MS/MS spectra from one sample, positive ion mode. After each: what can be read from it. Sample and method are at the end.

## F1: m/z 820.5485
S, over 20%: 532.400 [C32H54NO5+] / 550.410 [C32H56NO6+] / 784.571
M, 5 to 20%: 170.118 [C9H16NO2+] / 219.174 [C15H23O+] / 236.165 [C14H22NO2+] / 254.175 [C14H24NO3+] / 462.358 [C28H48NO4+] / 514.389 [C25H57NO7P+]
W, up to 5%: 81.071 / 95.086 [C7H11+] / 107.086 / 133.101 / 138.091 / 147.116 / 166.123 / 200.128 / 444.347
Identity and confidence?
Probably PS O-40:7, C46H78NO9P, as [M+H]+. Observed at 10.8 min.

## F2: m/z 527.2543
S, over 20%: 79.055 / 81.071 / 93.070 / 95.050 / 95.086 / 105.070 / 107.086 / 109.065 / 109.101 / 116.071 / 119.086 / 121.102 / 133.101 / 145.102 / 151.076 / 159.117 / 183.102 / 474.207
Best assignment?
Formula candidates: C32H35N2O5+ 0.60. The first would be C32H34N2O5 as [M+H]+. If C32H35N2O5+: fragment formulas: 474.207 C32H28NO3+, 183.102 C10H15O3+, 159.117 C12H15+, 151.076 C9H11O2+, 133.101 C10H13+, 121.102 C9H13+, 119.086 C9H11+, 116.071 C5H10NO2+, 109.101 C8H13+, 109.065 C7H9O+, 107.086 C8H11+, 105.070 C8H9+, 95.086 C7H11+, 95.050 C6H7O+, 93.070 C7H9+, 81.071 C6H9+, 79.055 C6H7+. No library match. Observed at 10.8 min.

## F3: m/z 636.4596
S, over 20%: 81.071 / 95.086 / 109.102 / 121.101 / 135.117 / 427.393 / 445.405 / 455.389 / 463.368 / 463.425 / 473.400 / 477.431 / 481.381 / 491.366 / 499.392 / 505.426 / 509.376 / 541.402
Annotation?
Fragments with one fitting formula: 135.117 C10H15+, 121.101 C9H13+, 109.102 C8H13+, 95.086 C7H11+, 81.071 C6H9+. No confident formula. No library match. Observed at 11.8 min.

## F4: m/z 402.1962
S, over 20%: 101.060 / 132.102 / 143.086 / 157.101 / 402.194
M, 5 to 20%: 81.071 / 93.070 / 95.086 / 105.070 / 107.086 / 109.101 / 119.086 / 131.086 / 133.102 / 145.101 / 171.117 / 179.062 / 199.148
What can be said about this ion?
Formula candidates: C15H32NO11+ 0.51. If C15H32NO11+: fragment formulas: 171.117 C13H15+, 157.101 C12H13+, 143.086 C11H11+, 133.102 C10H13+, 131.086 C10H11+, 119.086 C9H11+, 109.101 C8H13+, 107.086 C8H11+, 105.070 C8H9+, 101.060 C5H9O2+, 95.086 C7H11+, 93.070 C7H9+, 81.071 C6H9+. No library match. Observed at 9.7 min.

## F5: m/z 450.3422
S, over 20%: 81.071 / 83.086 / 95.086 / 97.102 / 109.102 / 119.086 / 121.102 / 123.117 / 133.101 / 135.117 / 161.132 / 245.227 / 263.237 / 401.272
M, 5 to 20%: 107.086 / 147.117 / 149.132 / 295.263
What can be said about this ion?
Fragments with one fitting formula: 161.132 C12H17+, 149.132 C11H17+, 135.117 C10H15+, 133.101 C10H13+, 123.117 C9H15+, 121.102 C9H13+, 119.086 C9H11+, 109.102 C8H13+, 107.086 C8H11+, 97.102 C7H13+, 95.086 C7H11+, 83.086 C6H11+, 81.071 C6H9+. Formula candidates: C23H48NO7+ 0.46. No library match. Observed at 11.4 min.

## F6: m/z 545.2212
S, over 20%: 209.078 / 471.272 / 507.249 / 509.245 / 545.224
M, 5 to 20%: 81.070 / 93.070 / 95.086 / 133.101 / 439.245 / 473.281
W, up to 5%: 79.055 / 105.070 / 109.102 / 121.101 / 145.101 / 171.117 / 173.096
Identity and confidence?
Mass differences fit HCl to 509.245. Fragments with one fitting formula: 133.101 C10H13+, 95.086 C7H11+, 93.070 C7H9+, 81.070 C6H9+. No confident formula. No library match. Observed at 11.0 min.

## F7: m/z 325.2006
S, over 20%: 209.117 [C12H17O3+] / 237.112 [C13H17O4+ (C5H12O lost)]
M, 5 to 20%: 111.044 [C6H7O2+] / 153.054 [C8H9O3+] / 191.107 [C12H15O2+] / 269.138 [C14H21O5+ (C4H8 lost)] / 293.175
W, up to 5%: 83.050 / 115.039 / 121.101 / 149.096 / 163.112 / 181.050 [C9H9O4+] / 181.123 / 219.102 / 251.128 / 313.666 / 325.203 [C18H29O5+ precursor]
What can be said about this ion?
Likely formula C18H28O5 ([M+H]+, ion C18H29O5+). Observed at 12.1 min.

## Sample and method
Source given for the study: environmental samples
Mass spectrometer: Q Exactive
Preparation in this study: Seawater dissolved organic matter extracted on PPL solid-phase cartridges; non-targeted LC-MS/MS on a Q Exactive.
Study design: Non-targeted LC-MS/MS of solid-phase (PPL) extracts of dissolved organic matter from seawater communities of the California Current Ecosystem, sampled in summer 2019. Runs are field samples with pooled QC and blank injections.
Extract: PPL solid-phase extraction
Material: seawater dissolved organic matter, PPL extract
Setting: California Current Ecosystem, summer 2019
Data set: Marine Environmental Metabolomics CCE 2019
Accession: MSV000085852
